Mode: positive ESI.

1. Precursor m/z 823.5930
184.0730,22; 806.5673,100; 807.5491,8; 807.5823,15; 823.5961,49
Tentatively the lipid PC 38:6 (C46H80NO8P, [M+NH4]+). (p = 0.53). RT = 370 s.
Peak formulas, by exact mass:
- 184.0730 = C5H15NO4P+
- 806.5673 = C46H81NO8P+ loss of NH3
- 807.5823 = C46H82NO8P+•
- 823.5961 = C46H84N2O8P+ precursor

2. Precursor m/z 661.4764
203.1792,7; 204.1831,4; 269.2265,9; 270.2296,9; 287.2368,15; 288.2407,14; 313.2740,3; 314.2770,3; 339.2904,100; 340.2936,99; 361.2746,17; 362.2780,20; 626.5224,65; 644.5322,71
Best ion formula, uncertain: C36H70O8P+. Some main peaks are unassigned, so the spectrum may be mixed. RT = 457 s

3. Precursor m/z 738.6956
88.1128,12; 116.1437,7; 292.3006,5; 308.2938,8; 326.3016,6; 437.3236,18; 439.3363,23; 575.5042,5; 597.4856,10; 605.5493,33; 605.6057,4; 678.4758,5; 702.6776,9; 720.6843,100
Ion C46H92NO5+, likely [M+H]+ of C46H91NO5; structure open. (p = 0.77). RT = 506 s.
Peak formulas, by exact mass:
- 88.1128 = C5H14N+
- 116.1437 = C7H18N+
- 292.3006 = C20H38N+
- 308.2938 = C20H38NO+
- 605.6057 = C44H77+
- 702.6776 = C46H88NO3+ loss of 2 H2O
- 720.6843 = C46H90NO4+ loss of H2O

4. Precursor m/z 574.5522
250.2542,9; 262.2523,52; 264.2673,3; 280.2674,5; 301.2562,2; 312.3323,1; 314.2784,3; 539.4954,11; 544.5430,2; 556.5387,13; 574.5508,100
Tentative formulas, best first: C38H72NO2+ (50% of fragment height). Assuming C38H72NO2+: assigned ions: 264.2673 C18H34N+, 262.2523 C18H32N+, 250.2542 C17H32N+. RT = 451 s

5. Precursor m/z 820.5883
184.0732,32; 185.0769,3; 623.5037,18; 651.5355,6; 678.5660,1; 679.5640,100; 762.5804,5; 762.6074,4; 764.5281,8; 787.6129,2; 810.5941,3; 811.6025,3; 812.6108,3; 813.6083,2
Best ion formula, uncertain: C47H83NO8P+. RT = 430 s

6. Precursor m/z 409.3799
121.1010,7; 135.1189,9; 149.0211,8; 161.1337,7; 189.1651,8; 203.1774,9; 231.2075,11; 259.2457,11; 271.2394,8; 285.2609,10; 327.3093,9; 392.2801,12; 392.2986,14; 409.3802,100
Best ion formula, uncertain: C30H49+. The call may need more than this one scan. RT = 368 s

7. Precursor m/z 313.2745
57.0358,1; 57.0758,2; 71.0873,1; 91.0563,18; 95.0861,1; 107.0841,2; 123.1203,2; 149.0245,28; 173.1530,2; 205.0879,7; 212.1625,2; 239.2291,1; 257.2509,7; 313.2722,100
Best ion formula, uncertain: C19H37O3+. Possibly formed in the source. RT = 504 s

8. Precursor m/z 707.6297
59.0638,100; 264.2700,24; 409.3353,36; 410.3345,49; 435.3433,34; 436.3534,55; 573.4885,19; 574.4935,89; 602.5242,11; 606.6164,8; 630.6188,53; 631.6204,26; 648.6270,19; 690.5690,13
The ion is C43H83N2O5+. This ion alone may not settle the call. RT = 508 s

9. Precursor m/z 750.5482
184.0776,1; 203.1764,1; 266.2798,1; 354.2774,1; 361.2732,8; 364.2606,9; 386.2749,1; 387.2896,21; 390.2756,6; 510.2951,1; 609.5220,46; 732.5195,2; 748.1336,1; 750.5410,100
The ion is C43H77NO7P+. RT = 403 s

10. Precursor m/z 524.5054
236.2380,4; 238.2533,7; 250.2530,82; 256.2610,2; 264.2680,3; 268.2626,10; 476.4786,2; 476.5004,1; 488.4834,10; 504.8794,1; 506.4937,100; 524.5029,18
Tentatively the lipid Cer 33:1;O2 (C33H65NO3, [M+H]+). (p = 0.52). RT = 391 s.
Peak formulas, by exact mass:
- 238.2533 = C16H32N+
- 250.2530 = C17H32N+
- 268.2626 = C17H34NO+
- 488.4834 = C33H62NO+ loss of 2 H2O
- 506.4937 = C33H64NO2+ loss of H2O
- 524.5029 = C33H66NO3+ precursor

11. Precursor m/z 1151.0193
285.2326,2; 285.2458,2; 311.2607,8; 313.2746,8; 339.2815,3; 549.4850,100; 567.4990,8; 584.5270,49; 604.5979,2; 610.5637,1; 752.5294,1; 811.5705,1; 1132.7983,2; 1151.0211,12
The ion is C70H136NO10+. This ion alone may not settle the call. Some main peaks are unassigned, so the spectrum may be mixed. RT = 448 s

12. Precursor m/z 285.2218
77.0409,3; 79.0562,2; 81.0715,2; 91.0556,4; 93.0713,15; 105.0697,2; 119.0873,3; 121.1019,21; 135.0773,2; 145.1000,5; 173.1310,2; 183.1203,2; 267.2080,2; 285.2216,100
Low-mass fragments fit 121.1019 C9H13+, 105.0697 C8H9+. RT = 476 s

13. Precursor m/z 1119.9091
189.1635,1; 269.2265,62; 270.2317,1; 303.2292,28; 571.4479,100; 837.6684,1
The ion is C76H120NaO4+. This ion alone may not settle the call. RT = 524 s

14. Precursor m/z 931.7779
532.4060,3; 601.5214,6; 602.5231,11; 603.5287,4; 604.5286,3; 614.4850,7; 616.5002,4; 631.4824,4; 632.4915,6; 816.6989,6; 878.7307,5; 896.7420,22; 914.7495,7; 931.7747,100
Best ion formula, uncertain: C57H104NO8+. What was isolated is the M+1 isotope of that ion. (p = 0.89). RT = 521 s

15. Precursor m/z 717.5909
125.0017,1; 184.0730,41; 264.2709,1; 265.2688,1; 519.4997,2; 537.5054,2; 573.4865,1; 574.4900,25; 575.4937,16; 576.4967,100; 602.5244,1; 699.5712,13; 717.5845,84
Tentative formulas, best first: C40H82N2O6P+ (84% of fragment height). RT = 353 s

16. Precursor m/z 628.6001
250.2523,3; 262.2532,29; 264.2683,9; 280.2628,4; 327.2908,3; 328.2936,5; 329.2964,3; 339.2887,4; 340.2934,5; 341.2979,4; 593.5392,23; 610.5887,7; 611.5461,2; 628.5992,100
Tentatively the lipid Cer 42:3;O2 (C42H79NO3, [M+H-H2O]+). A better scan would help confirm this. (p = 0.57). RT = 487 s.
Peak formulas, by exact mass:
- 250.2523 = C17H32N+
- 262.2532 = C18H32N+
- 264.2683 = C18H34N+
- 280.2628 = C18H34NO+
- 610.5887 = C42H76NO+ loss of H2O
- 628.5992 = C42H78NO2+ precursor

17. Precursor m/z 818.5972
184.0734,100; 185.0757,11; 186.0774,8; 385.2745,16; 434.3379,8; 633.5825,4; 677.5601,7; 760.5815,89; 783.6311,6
Ion C48H85NO7P+, likely [M+H]+ of C48H84NO7P; structure open. (p = 0.81). RT = 483 s.
Peak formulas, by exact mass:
- 184.0734 = C5H15NO4P+
- 385.2745 = C25H37O3+
- 434.3379 = C23H49NO4P+
- 760.5815 = C46H81O6P+•

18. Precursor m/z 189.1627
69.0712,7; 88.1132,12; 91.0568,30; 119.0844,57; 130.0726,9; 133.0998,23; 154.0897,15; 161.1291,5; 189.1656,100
Precursor loses C4H8 to 133.0998. Low-mass fragments fit 88.1132 C5H14N+. RT = 517 s

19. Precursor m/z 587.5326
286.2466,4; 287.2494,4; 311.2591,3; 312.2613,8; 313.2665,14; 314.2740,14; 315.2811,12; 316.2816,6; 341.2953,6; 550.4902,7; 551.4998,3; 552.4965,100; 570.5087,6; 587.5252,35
Precursor loses H2O + NH3 to 552.4965. Tentative formulas, best first: C34H71N2O5+ (54% of fragment height). The first would be C34H67NO5 as [M+NH4]+. Assuming C34H71N2O5+: peaks explained: 570.5087 C34H68NO5+, 552.4965 C34H66NO4+, 315.2811 C21H35N2+, 287.2494 C19H31N2+. RT = 447 s

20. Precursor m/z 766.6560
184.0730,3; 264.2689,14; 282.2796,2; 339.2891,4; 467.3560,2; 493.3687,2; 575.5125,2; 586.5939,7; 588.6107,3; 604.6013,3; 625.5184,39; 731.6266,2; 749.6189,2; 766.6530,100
Best ion formula, uncertain: C46H88NO7+. RT = 474 s

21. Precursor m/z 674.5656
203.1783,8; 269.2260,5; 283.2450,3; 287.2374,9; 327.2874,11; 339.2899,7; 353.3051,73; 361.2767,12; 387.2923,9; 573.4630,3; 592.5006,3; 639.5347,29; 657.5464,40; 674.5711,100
Best ion formula, uncertain: C42H76NO5+. RT = 469 s.
Peak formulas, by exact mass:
- 203.1783 = C15H23+
- 269.2260 = C20H29+
- 287.2374 = C20H31O+
- 327.2874 = C20H39O3+
- 339.2899 = C21H39O3+
- 353.3051 = C22H41O3+
- 361.2767 = C26H35N+•
- 387.2923 = C25H39O3+
- 639.5347 = C42H71O4+ loss of H2O + NH3
- 657.5464 = C42H73O5+ loss of NH3
- 674.5711 = C42H76NO5+ precursor

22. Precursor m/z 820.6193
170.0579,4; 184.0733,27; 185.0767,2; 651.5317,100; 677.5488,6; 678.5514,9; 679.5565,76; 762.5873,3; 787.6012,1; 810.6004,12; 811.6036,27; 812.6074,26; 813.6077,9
Ion C48H87NO7P+, likely [M+H]+ of C48H86NO7P; structure open. (p = 0.70). RT = 415 s.
Peak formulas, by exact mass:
- 170.0579 = C4H13NO4P+
- 184.0733 = C5H15NO4P+

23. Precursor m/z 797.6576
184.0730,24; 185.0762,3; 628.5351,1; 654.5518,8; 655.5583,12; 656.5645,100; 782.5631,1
Probably SM 41:3;O2, C46H89N2O6P, as [M+H]+. (p = 0.90). RT = 435 s.
Peak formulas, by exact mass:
- 184.0730 = C5H15NO4P+

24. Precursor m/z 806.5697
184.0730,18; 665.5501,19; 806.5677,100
The ion is C46H81NO8P+. (p = 0.99). RT = 435 s.
Peak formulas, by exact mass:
- 184.0730 = C5H15NO4P+
- 665.5501 = C44H73O4+
- 806.5677 = C46H81NO8P+ precursor

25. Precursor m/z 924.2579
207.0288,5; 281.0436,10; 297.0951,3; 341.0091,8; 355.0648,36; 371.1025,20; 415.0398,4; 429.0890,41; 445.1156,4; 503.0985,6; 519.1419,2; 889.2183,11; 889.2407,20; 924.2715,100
Reads as siloxane background ion. (p = 0.95). RT = 403 s

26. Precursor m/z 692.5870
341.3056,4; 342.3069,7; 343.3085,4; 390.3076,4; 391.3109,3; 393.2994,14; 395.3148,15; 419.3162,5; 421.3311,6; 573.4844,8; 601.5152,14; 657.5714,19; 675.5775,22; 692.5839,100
Best ion formula, uncertain: C42H78NO6+. (p = 0.69). RT = 503 s.
Peak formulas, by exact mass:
- 341.3056 = C21H41O3+
- 391.3109 = C24H41NO3+•
- 393.2994 = C24H41O4+
- 395.3148 = C24H43O4+
- 419.3162 = C26H43O4+
- 421.3311 = C26H45O4+
- 573.4844 = C37H65O4+
- 657.5714 = C42H75NO4+•
- 675.5775 = C42H77NO5+•
- 692.5839 = C42H78NO6+ precursor

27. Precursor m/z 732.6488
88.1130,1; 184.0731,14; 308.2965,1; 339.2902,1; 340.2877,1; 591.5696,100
Tentative formulas, best first: C46H86NO5+ (94% of fragment height). The first would be C46H82O5 as [M+NH4]+. RT = 470 s

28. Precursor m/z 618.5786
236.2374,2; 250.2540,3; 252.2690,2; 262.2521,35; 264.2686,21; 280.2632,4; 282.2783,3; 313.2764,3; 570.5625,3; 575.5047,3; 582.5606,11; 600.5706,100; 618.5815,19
Tentatively the lipid Cer 40:3;O2 (C40H75NO3, [M+H]+). (p = 0.57). RT = 456 s.
Peak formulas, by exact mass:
- 262.2521 = C18H32N+
- 264.2686 = C18H34N+
- 582.5606 = C40H72NO+ loss of 2 H2O
- 600.5706 = C40H74NO2+ loss of H2O
- 618.5815 = C40H76NO3+ precursor

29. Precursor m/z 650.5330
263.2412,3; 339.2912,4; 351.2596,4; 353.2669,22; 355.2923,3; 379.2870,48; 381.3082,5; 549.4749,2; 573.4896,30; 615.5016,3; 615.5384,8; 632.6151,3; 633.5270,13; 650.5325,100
Best ion formula, uncertain: C39H72NO6+. RT = 457 s.
Peak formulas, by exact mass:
- 339.2912 = C21H39O3+
- 353.2669 = C21H37O4+
- 379.2870 = C23H39O4+
- 573.4896 = C37H65O4+ loss of C2H7NO2
- 615.5016 = C39H67O5+ loss of H2O + NH3
- 650.5325 = C39H72NO6+ precursor

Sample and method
Organism: Mus musculus
This injection: method: positive mode; material: liver tissue (pooled); treatment: 5% ethanol diet, 10 days; genotype: control (shLacz adenovirus)
Title: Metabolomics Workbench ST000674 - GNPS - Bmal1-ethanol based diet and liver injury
Tags: Metabolomics Workbench, ST000674, MS analysis
